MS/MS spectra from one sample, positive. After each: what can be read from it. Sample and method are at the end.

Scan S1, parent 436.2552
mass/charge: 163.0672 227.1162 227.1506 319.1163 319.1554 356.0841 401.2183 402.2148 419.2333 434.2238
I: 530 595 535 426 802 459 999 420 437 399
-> Tentative composition C20H38NO9+. Another ion of the same compound would help confirm this. Elutes at 4.1 min.

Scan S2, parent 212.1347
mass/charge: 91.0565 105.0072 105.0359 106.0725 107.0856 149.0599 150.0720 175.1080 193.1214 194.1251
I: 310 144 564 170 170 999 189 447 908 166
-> Tentative composition C12H19O3+. What was isolated is the M+1 isotope of that ion. Elutes at 4.4 min.

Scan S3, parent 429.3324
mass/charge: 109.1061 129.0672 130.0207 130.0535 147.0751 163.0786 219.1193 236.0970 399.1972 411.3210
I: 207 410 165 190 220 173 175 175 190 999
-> Formula candidates: C23H45N2O5+ 0.80. Top candidate: [M+H]+ of C23H44N2O5. Assuming C23H45N2O5+: main product ions: 411.3210 C23H43N2O4+, 219.1193 C17H15+, 147.0751 C5H11N2O3+, 129.0672 C5H9N2O2+. Losses from the precursor: H2O to 411.3210. Elutes at 5.4 min.

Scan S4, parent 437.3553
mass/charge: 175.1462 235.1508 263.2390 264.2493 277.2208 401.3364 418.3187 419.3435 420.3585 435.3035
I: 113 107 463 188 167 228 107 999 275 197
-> Losses from the precursor: H2O to 419.3435, 2 H2O to 401.3364. Elutes at 7.4 min.

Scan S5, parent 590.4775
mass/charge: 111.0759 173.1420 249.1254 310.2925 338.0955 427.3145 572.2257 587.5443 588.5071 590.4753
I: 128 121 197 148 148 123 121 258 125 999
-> Tentative composition C34H65NNaO5+. Another ion of the same compound would help confirm this. Elutes at 9.7 min.

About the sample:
Species: Homo sapiens
Mass spectrometer: maXis
Sample: treatment: decomposition of donor body outdoors; extract: 80% methanol; clinical group: deceased; method: reverse phase C18, positive ESI, maXis II; material: skin swab
Study: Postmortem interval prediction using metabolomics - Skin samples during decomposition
